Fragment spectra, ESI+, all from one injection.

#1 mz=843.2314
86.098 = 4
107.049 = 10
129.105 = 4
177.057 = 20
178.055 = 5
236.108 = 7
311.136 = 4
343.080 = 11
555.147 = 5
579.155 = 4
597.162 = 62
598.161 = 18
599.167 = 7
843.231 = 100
Tentatively COc1cc(C=CC(=O)OCC2OC(COC(C)=O)(OC3OC(COC(C)=O)C(O)C(O)C3OC(C)=O)C(OC(=O)C=Cc3ccc(O)c(OC)c3)C2O)ccc1O or a related isomer (C38H44O20, [M+Na]+). Eluted at 321 s.
Peak formulas, by exact mass: 107.049: C7H7O+ | 343.080: C16H16NaO7+ | 579.155: C21H32NaO17+ | 597.162: C30H29O13+ | 843.231: C38H44NaO20+ (precursor)
Possible structures for C38H44O20 [M+Na]+ (probability): COc1cc(C=CC(=O)OCC2OC(COC(C)=O)(OC3OC(COC(C)=O)C(O)C(O)C3OC(C)=O)C(OC(=O)C=Cc3ccc(O)c(OC)c3)C2O)ccc1O, p=0.08 | COc1cc(C=CC(=O)OCC2OC(CO)(OC3OC(COC(C)=O)C(O)C(O)C3OC(C)=O)C(OC(=O)C=Cc3ccc(O)c(OC)c3)C2OC(C)=O)ccc1O (in silico), p=0.06 | COc1cc(C=CC(=O)OCC2OC(CO)(OC3OC(COC(C)=O)C(O)C(OC(C)=O)C3O)C(OC(=O)C=Cc3ccc(O)c(OC)c3)C2OC(C)=O)ccc1O (in silico), p=0.03 | none of these, p=0.83

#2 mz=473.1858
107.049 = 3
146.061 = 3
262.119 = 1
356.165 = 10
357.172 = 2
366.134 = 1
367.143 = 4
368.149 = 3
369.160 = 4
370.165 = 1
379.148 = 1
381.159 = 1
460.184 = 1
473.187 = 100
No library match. Tentative formulas, best first: C23H29N4O5S+ (94% of fragment height). Small ions: 107.049 C7H7O+. Eluted at 302 s.

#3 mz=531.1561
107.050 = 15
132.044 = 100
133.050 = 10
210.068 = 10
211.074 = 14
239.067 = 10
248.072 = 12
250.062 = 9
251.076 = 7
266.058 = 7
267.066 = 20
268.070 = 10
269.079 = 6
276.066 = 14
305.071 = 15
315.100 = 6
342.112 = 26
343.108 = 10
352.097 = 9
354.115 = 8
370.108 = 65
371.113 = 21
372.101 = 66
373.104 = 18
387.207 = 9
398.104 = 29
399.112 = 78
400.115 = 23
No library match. No formula scored well. Small ions: 132.044 C8H6NO+, 107.050 C7H7O+. Eluted at 311 s.

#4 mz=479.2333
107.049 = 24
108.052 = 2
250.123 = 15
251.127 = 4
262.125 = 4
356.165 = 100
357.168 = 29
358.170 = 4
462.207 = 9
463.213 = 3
Likely formula C31H30N2O3 ([M+H]+, ion C31H31N2O3+). Class: Indoles and derivatives. Eluted at 291 s.
Peak formulas, by exact mass: 107.049: C7H7O+ | 250.123: C17H16NO+ | 356.165: C24H22NO2+ (loss of C7H9NO) | 462.207: C31H28NO3+ (loss of NH3)

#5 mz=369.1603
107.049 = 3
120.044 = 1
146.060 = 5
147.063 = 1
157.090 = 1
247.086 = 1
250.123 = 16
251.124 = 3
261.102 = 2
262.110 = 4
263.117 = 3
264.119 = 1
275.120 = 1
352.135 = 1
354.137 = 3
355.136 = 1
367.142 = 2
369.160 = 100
Likely formula C24H20N2O2 ([M+H]+, ion C24H21N2O2+). Eluted at 289 s.

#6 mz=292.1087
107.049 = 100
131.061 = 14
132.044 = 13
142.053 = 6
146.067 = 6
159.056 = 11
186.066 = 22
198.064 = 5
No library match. Tentative formulas, best first: C17H14N3O2+ (50% of fragment height). Small ions: 131.061 C8H7N2+, 107.049 C7H7O+. Eluted at 306 s.

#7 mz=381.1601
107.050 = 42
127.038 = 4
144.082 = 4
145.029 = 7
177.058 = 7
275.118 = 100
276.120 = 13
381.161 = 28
Best ion formula, uncertain: C25H21N2O2+. Class: Indoles and derivatives. Eluted at 283 s.
Peak formulas, by exact mass: 107.050: C7H7O+ | 145.029: C9H5O2+ | 275.118: C18H15N2O+ (loss of C7H6O) | 381.161: C25H21N2O2+ (precursor)
Possible structures for C25H20N2O2 [M+H]+ (probability): CN1C(=O)C(=Cc2cn(C(O)c3ccccc3)c3ccccc23)c2ccccc21 (in silico), p=0.12 | CN1C(=O)C(=Cc2cn(Cc3ccccc3O)c3ccccc23)c2ccccc21 (in silico), p=0.05 | none of these, p=0.83

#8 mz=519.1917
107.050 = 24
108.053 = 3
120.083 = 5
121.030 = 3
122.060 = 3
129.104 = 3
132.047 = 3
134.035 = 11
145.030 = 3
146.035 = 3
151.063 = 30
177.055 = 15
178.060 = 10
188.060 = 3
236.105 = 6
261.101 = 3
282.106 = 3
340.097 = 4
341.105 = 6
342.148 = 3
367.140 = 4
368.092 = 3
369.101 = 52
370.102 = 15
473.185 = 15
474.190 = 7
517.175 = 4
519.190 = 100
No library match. No formula scored well. Small ions: 122.060 C7H8NO+, 107.050 C7H7O+. Eluted at 291 s.

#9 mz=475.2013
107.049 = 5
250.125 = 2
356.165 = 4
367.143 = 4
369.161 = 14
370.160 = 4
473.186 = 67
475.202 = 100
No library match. Tentative formulas, best first: C23H31N4O5S+ (96% of fragment height). Eluted at 305 s.

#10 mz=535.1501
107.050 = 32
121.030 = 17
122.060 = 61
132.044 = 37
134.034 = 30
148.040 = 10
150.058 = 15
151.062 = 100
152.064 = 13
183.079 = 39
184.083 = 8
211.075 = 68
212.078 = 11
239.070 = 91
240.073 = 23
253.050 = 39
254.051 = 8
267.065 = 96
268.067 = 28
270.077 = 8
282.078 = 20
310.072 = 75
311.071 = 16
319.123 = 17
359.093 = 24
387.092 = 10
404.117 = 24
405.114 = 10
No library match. No formula scored well. Small ions: 151.062 C6H7N4O+, 122.060 C7H8NO+, 107.050 C7H7O+. Eluted at 297 s.

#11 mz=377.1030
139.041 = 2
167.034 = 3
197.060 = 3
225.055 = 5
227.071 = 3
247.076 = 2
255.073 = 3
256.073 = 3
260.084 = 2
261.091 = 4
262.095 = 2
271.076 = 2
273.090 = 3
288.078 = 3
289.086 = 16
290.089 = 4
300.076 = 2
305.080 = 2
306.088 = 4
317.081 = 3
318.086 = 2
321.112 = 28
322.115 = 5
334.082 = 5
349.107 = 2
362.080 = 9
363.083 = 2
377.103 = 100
Likely formula C22H16O6 ([M+H]+, ion C22H17O6+). Eluted at 286 s.

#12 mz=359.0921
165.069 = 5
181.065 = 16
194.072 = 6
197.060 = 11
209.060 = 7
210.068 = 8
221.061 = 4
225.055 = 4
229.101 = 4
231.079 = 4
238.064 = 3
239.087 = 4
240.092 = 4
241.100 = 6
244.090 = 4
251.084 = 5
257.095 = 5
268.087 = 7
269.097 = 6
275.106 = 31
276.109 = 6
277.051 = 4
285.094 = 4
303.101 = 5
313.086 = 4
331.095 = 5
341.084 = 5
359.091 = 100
Best ion formula, uncertain: C22H15O5+. Eluted at 313 s.

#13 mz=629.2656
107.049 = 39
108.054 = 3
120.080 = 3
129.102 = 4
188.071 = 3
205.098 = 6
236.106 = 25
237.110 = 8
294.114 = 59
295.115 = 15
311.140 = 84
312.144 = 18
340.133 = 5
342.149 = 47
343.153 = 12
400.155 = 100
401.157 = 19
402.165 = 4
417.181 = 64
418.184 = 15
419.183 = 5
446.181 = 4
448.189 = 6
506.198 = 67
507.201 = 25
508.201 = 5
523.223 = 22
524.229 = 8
Best ion formula, uncertain: C39H37N2O6+. Eluted at 287 s.
Peak formulas, by exact mass: 107.049: C7H7O+ | 205.098: C11H13N2O2+ | 294.114: C18H16NO3+ | 311.140: C18H19N2O3+ | 400.155: C25H22NO4+ | 506.198: C32H28NO5+ (loss of C7H9NO)

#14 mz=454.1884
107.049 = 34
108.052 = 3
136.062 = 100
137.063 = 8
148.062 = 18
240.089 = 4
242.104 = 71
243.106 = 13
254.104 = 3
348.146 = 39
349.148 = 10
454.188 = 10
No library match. No formula scored well. Small ions: 148.062 C6H6N5+, 136.062 C5H6N5+, 107.049 C7H7O+. Eluted at 299 s.

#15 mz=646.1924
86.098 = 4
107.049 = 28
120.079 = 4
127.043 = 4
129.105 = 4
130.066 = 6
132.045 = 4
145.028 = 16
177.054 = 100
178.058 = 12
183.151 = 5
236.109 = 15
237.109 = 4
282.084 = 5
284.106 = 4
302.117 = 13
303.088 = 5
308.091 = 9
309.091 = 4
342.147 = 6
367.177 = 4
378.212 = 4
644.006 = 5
Best ion formula, uncertain: C34H32NO12+. Another ion of the same compound would help confirm this. Eluted at 305 s.

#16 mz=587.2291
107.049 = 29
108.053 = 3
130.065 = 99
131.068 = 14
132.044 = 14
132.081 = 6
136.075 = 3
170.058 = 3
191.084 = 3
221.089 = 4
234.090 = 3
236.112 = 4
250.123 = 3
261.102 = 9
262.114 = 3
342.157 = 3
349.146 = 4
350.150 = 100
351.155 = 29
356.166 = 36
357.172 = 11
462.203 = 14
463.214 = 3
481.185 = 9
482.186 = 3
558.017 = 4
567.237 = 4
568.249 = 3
Best ion formula, uncertain: C35H31N4O5+. Eluted at 310 s.
Peak formulas, by exact mass: 107.049: C7H7O+ | 130.065: C9H8N+ | 132.081: C9H10N+ | 350.150: C20H20N3O3+ | 356.166: C24H22NO2+
Possible structures for C35H30N4O5 [M+H]+ (probability): CCOc1ccc(NC(=O)c2ccccc2N2C(=O)C3Cc4c([nH]c5ccccc45)C(c4cccc(OC)c4)N3C2=O)cc1, p=0.20 | CCOc1ccc(NC(=O)c2ccccc2N2C(=O)C3Cc4c([nH]c5ccccc45)C(c4ccc(OC)cc4)N3C2=O)cc1, p=0.13 | O=C(O)CCNC(=O)c1ccc(NC(Cc2c[nH]c3ccccc23)C(=O)Nc2ccc(-c3cc4ccccc4o3)cc2)cc1, p=0.11 | none of these, p=0.56

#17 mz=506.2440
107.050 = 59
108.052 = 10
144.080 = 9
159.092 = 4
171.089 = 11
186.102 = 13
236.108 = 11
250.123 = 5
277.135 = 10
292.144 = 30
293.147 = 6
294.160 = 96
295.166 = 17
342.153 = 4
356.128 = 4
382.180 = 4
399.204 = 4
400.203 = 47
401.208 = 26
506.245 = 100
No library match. No formula scored well. Small ions: 107.050 C7H7O+. Eluted at 309 s.

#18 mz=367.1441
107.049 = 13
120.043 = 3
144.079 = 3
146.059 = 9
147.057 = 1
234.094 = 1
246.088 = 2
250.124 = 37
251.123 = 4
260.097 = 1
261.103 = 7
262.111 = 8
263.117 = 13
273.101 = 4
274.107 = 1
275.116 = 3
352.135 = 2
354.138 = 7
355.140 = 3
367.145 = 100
Best ion formula, uncertain: C24H19N2O2+. This scan alone may not settle the call. Eluted at 285 s.

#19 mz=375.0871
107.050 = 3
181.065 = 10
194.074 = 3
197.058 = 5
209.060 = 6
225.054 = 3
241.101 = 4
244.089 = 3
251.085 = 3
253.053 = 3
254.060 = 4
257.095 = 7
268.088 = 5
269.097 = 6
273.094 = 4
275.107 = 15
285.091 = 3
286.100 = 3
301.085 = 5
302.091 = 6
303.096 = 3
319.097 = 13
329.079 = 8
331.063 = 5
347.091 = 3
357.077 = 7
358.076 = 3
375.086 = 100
The ion is C22H15O6+. Eluted at 291 s.

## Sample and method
Source given for the study: food metagenome
Mass spectrometer: maXis
Setting: solid material, frozen
Method: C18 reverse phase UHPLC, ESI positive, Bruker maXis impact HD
Food category: food_source_plant
Extract: ethanol-water (19:1)
Material: Bamboo_shoots_cooked_fat_added_in_cooking
Title: GFOP - Food - Beverage - Data set 1
Tags: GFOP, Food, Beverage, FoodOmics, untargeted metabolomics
